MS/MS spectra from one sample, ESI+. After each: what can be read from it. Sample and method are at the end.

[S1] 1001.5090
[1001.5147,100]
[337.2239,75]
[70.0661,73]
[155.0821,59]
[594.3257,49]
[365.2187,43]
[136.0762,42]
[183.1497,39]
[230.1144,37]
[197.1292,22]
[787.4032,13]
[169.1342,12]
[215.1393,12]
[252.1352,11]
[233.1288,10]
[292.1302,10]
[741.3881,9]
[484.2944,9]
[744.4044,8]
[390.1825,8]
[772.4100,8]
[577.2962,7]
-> Tentatively CCC(C)C(NC(=O)C1CCCN1C(=O)CNC(=O)C1CCCN1C(=O)C(Cc1ccccc1)NC(=O)C1CCCN1C(=O)C(N)Cc1ccc(O)cc1)C(=O)N1CCCC1C(=O)NC(CC(N)=O)C(=O)O or a related isomer (C50H68N10O12, [M+H]+). (p = 0.52). Observed at 457 s.
Fragment ions: 1001.5147: precursor; 390.1825: C23H24N3O3+; 292.1302: C14H18N3O4+; 252.1352: C12H18N3O3+; 233.1288: C13H17N2O2+; 230.1144: C9H16N3O4+; 215.1393: C10H19N2O3+; 197.1292: C10H17N2O2+; 183.1497: C10H19N2O+; 169.1342: C9H17N2O+; 155.0821: C7H11N2O2+; 136.0762: C8H10NO+; 70.0661: C4H8N+

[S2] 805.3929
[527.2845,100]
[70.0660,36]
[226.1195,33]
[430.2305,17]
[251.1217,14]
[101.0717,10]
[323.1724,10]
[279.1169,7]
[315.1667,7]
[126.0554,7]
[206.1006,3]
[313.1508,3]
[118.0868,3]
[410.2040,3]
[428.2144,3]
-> Likely formula C37H56N8O10S ([M+H]+, ion C37H57N8O10S+). (p = 0.78). Observed at 457 s.
Chance of each structure for C37H56N8O10S [M+H]+: 0.10 CSCCC(N)C(=O)NC(Cc1ccccc1)C(=O)N1CCCC1C(=O)N1CCCC1C(=O)NC(CCC(N)=O)C(=O)NC(CO)C(=O)NC(C(=O)O)C(C)C (in silico); 0.90 none of these
Fragment ions: 323.1724: C15H23N4O4+; 226.1195: C10H16N3O3+; 126.0554: C6H8NO2+; 101.0717: C4H9N2O+; 70.0660: C4H8N+

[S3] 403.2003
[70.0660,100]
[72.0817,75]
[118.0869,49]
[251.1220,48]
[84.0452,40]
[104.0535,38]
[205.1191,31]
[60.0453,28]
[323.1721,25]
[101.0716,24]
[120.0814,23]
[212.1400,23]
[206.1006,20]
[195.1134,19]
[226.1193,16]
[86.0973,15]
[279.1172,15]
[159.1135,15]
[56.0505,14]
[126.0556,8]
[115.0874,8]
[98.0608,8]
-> Tentative composition C20H27N4O5+. May be an in-source fragment. (p = 0.82). Observed at 458 s.
Fragment ions: 323.1721: C15H23N4O4+ (C5H4O lost); 226.1193: C10H16N3O3+; 212.1400: C10H18N3O2+; 205.1191: C8H17N2O4+; 195.1134: C10H15N2O2+; 159.1135: C7H15N2O2+; 126.0556: C6H8NO2+; 120.0814: C8H10N+; 118.0869: C5H12NO2+; 115.0874: C5H11N2O+; 101.0716: C4H9N2O+; 98.0608: C5H8NO+; 86.0973: C5H12N+; 84.0452: C4H6NO+; 72.0817: C4H10N+; 70.0660: C4H8N+; 60.0453: C2H6NO+; 56.0505: C3H6N+

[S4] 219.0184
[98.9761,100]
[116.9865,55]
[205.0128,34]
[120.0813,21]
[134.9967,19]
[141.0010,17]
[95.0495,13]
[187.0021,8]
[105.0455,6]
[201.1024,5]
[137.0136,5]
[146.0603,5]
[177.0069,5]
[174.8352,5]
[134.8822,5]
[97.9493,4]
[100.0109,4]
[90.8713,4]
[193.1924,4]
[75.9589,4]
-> By mass alone: 105.0455 C6H5N2+. Observed at 460 s.

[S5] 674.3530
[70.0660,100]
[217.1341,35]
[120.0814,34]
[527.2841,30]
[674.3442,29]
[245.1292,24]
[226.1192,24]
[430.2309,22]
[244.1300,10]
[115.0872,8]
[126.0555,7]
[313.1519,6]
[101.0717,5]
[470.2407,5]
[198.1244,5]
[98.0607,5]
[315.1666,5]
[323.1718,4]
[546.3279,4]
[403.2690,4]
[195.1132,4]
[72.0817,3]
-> Tentatively CC(C)C(NC(=O)C(CO)NC(=O)C(CCC(N)=O)NC(=O)C1CCCN1C(=O)C1CCCN1C(=O)C(N)Cc1ccccc1)C(=O)O or a related isomer (C32H47N7O9, [M+H]+). (p = 0.68). Observed at 455 s.
Chance of each structure for C32H47N7O9 [M+H]+: 0.68 CC(C)C(NC(=O)C(CO)NC(=O)C(CCC(N)=O)NC(=O)C1CCCN1C(=O)C1CCCN1C(=O)C(N)Cc1ccccc1)C(=O)O; 0.32 none of these
Fragment ions: 527.2841: C23H39N6O8+; 430.2309: C18H32N5O7+; 313.1519: C13H21N4O5+; 245.1292: C14H17N2O2+; 244.1300: C10H18N3O4+; 226.1192: C10H16N3O3+; 217.1341: C13H17N2O+; 198.1244: C9H16N3O2+; 126.0555: C6H8NO2+; 120.0814: C8H10N+; 115.0872: C5H11N2O+; 101.0717: C4H9N2O+; 98.0607: C5H8NO+; 70.0660: C4H8N+

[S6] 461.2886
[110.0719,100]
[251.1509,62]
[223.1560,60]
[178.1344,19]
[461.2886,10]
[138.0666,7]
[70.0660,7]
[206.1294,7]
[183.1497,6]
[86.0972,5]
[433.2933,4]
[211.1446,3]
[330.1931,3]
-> Candidate ion formulas, none certain: C23H37N6O4+, score 0.28. By mass alone: 138.0666 C6H8N3O+, 110.0719 C5H8N3+, 86.0972 C5H12N+. Often a marker: 110.0719 (histidine immonium); isomers are possible. Observed at 451 s.

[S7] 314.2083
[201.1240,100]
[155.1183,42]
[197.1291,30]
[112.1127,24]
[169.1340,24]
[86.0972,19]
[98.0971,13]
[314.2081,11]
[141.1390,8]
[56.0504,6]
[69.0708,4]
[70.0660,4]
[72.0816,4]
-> Likely formula C15H27N3O4 ([M+H]+, ion C15H28N3O4+). (p = 0.78). Observed at 451 s.
Fragment ions: 314.2081: precursor; 201.1240: C9H17N2O3+; 197.1291: C10H17N2O2+; 169.1340: C9H17N2O+; 155.1183: C8H15N2O+; 141.1390: C8H17N2+; 112.1127: C7H14N+; 98.0971: C6H12N+; 86.0972: C5H12N+; 70.0660: C4H8N+; 69.0708: C5H9+; 56.0504: C3H6N+

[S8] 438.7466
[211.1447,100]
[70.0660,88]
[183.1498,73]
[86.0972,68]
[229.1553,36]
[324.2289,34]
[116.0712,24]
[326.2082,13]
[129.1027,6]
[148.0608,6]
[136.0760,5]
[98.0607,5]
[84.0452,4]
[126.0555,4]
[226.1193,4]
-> By mass alone: 148.0608 C5H10NO4+, 129.1027 C6H13N2O+, 116.0712 C5H10NO2+, 86.0972 C5H12N+. Often a marker: 86.0972 (leucine or isoleucine immonium); isomers are possible. Observed at 459 s.

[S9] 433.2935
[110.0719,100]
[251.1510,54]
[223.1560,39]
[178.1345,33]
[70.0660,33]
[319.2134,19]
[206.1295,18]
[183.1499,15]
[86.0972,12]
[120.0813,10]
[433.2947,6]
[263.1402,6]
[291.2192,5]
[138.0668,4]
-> Candidate ion formulas, none certain: C22H37N6O3+, score 0.17. By mass alone: 120.0813 C8H10N+, 110.0719 C5H8N3+, 86.0972 C5H12N+. Often a marker: 110.0719 (histidine immonium); isomers are possible. Observed at 454 s.

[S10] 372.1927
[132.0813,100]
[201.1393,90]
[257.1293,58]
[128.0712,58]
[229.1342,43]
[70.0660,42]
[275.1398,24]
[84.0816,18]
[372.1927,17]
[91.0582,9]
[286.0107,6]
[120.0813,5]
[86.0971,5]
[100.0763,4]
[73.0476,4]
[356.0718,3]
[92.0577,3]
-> Likely formula C20H25N3O4 ([M+H]+, ion C20H26N3O4+). (p = 0.86). Observed at 456 s.
Chance of each structure for C20H25N3O4 [M+H]+: 0.10 O=C(O)C1CCCN1C(=O)C(Cc1ccccc1)N1CN2CCCC2C1=O (in silico); 0.90 none of these
Fragment ions: 372.1927: precursor; 275.1398: C15H19N2O3+ (C5H7NO lost); 257.1293: C15H17N2O2+; 229.1342: C14H17N2O+; 201.1393: C13H17N2+; 132.0813: C9H10N+; 128.0712: C6H10NO2+; 120.0813: C8H10N+; 86.0971: C5H12N+; 84.0816: C5H10N+; 70.0660: C4H8N+

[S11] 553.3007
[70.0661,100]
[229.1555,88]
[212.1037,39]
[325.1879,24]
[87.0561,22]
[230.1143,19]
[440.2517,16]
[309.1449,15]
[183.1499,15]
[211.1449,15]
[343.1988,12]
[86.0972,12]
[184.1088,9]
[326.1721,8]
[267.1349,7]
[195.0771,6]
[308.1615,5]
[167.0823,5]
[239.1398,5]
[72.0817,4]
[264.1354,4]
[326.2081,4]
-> Likely formula C25H40N6O8 ([M+H]+, ion C25H41N6O8+). (p = 0.77). Observed at 459 s.
Fragment ions: 440.2517: C20H34N5O6+; 343.1988: C15H27N4O5+; 326.1721: C15H24N3O5+; 309.1449: C15H21N2O5+; 308.1615: C15H22N3O4+; 267.1349: C13H19N2O4+; 239.1398: C12H19N2O3+; 230.1143: C9H16N3O4+; 229.1555: C11H21N2O3+; 212.1037: C9H14N3O3+; 211.1449: C11H19N2O2+; 195.0771: C9H11N2O3+; 184.1088: C8H14N3O2+; 183.1499: C10H19N2O+; 167.0823: C8H11N2O2+; 87.0561: C3H7N2O+; 86.0972: C5H12N+; 70.0661: C4H8N+

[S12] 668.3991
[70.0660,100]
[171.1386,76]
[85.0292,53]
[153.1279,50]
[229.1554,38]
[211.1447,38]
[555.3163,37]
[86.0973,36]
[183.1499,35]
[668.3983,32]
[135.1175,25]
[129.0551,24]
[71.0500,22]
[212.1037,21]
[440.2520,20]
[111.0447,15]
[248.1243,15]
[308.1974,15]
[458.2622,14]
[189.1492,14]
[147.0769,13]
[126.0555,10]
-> Tentatively CCC(C)C(N)C(=O)N1CCCC1C(=O)N1CCCC1C(=O)NC(CC(C)C)C(=O)NC(C(=O)NC(CCC(N)=O)C(=O)O)C(C)O or a related isomer (C31H53N7O9, [M+H]+). Class: Polypeptides. This scan alone may not settle the call. (p = 0.51). Observed at 453 s.
Chance of each structure for C31H53N7O9 [M+H]+: 0.18 CCC(C)C(N)C(=O)N1CCCC1C(=O)N1CCCC1C(=O)NC(CC(C)C)C(=O)NC(C(=O)NC(CCC(N)=O)C(=O)O)C(C)O; 0.82 none of these
Fragment ions: 668.3983: precursor; 555.3163: C25H43N6O8+; 458.2622: C20H36N5O7+; 440.2520: C20H34N5O6+; 308.1974: C16H26N3O3+; 248.1243: C9H18N3O5+; 229.1554: C11H21N2O3+; 212.1037: C9H14N3O3+; 211.1447: C11H19N2O2+; 189.1492: C10H21O3+; 183.1499: C10H19N2O+; 171.1386: C10H19O2+; 153.1279: C10H17O+; 147.0769: C5H11N2O3+; 135.1175: C10H15+; 129.0551: C6H9O3+; 126.0555: C6H8NO2+; 111.0447: C6H7O2+; 86.0973: C5H12N+; 85.0292: C4H5O2+; 71.0500: C4H7O+; 70.0660: C4H8N+

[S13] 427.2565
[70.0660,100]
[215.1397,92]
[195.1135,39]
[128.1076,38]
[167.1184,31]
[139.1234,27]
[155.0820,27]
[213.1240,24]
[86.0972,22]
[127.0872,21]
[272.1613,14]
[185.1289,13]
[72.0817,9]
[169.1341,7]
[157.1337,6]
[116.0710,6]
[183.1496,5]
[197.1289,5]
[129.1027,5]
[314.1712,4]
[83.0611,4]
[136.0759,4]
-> Likely formula C20H34N4O6 ([M+H]+, ion C20H35N4O6+). Class: Polypeptides. (p = 0.88). Observed at 461 s.
Chance of each structure for C20H34N4O6 [M+H]+: 0.12 CC(=O)NC(CC(C)C)C(=O)NCC(=O)N1CCCC1C(=O)NC(C(=O)O)C(C)C (in silico); 0.88 none of these
Fragment ions: 272.1613: C12H22N3O4+; 215.1397: C10H19N2O3+; 213.1240: C10H17N2O3+; 197.1289: C10H17N2O2+; 195.1135: C10H15N2O2+; 185.1289: C9H17N2O2+; 183.1496: C10H19N2O+; 169.1341: C9H17N2O+; 167.1184: C9H15N2O+; 157.1337: C8H17N2O+; 155.0820: C7H11N2O2+; 139.1234: C8H15N2+; 136.0759: C8H10NO+; 129.1027: C6H13N2O+; 128.1076: C7H14NO+; 127.0872: C6H11N2O+; 116.0710: C5H10NO2+; 86.0972: C5H12N+; 83.0611: C4H7N2+; 72.0817: C4H10N+; 70.0660: C4H8N+

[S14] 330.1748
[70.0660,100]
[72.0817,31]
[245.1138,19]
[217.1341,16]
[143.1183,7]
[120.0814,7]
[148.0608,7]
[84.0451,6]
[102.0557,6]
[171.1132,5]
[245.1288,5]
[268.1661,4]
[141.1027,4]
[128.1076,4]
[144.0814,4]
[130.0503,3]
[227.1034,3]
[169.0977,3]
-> By mass alone: 171.1132 C8H15N2O2+, 148.0608 C5H10NO4+, 143.1183 C7H15N2O+, 120.0814 C8H10N+, 102.0557 C4H8NO2+, 84.0451 C4H6NO+. Observed at 454 s.

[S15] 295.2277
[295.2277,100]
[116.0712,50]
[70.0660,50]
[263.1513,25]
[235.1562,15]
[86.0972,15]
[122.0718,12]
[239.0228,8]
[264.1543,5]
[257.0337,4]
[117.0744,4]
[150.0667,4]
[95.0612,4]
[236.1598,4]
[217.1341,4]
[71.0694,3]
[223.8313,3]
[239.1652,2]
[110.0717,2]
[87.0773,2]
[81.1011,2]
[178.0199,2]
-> By mass alone: 95.0612 C5H7N2+, 86.0972 C5H12N+. Often a marker: 86.0972 (leucine or isoleucine immonium); isomers are possible. Observed at 458 s.

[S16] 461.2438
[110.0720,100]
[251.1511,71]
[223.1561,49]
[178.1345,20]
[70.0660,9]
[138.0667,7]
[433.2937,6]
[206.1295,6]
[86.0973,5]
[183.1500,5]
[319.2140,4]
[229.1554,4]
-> Tentative composition C20H37N4O6S+. This spectrum alone may not be enough to confirm it. (p = 0.56). Observed at 459 s.
Fragment ions: 251.1511: C12H19N4O2+; 223.1561: C11H19N4O+; 206.1295: C11H16N3O+; 183.1500: C10H19N2O+; 178.1345: C10H16N3+; 138.0667: C6H8N3O+; 110.0720: C5H8N3+; 86.0973: C5H12N+; 70.0660: C4H8N+

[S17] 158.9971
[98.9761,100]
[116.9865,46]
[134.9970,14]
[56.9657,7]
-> Reads as inorganic or metal-containing ion. (p = 0.80). Observed at 454 s.

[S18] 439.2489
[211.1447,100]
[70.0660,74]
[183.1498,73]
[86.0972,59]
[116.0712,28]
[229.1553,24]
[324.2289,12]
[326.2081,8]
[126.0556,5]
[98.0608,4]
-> By mass alone: 126.0556 C6H8NO2+, 116.0712 C5H10NO2+, 86.0972 C5H12N+. Often a marker: 86.0972 (leucine or isoleucine immonium); isomers are possible. Observed at 461 s.

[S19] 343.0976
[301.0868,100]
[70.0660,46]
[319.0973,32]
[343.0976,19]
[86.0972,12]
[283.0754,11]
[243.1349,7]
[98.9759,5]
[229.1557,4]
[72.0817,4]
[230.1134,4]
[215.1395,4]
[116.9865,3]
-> Neutral losses: C2H2O to 301.0868, C2H4O2 to 283.0754. By mass alone: 86.0972 C5H12N+. Observed at 460 s.

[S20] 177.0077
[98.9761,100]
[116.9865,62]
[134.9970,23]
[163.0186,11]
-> Reads as calcium adduct ion (CaC4H9O5+). (p = 0.91). Observed at 460 s.

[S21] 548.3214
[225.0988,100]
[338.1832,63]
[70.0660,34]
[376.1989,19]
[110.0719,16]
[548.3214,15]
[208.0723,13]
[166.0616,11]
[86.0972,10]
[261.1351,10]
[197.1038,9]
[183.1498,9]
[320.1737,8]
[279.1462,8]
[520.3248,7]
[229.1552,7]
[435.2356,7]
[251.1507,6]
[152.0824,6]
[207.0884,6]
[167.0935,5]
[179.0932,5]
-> By mass alone: 167.0935 C7H11N4O+, 152.0824 C7H10N3O+, 110.0719 C5H8N3+, 86.0972 C5H12N+. Often a marker: 110.0719 (histidine immonium); isomers are possible. Observed at 454 s.

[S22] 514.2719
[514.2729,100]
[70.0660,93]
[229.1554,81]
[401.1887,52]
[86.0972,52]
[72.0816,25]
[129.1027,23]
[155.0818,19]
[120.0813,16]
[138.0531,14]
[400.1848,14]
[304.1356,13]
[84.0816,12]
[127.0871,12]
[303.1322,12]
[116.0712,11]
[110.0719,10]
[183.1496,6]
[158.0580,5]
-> Tentative composition C25H38N4NaO6+. The selected precursor is its M+1 isotope peak. (p = 0.61). Observed at 452 s.

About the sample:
Sample origin: Pseudomonas frederiksbergensis
Instrument: Q Exactive
Preparation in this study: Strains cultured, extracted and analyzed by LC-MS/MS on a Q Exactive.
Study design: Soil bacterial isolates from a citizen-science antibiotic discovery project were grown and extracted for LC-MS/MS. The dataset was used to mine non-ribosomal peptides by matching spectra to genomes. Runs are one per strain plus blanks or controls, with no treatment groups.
Strain: OS210
Data set: Tiny Earth JGI strains Batch 1
Tags: Tiny Earth, JGI, Antibiotic Discovery
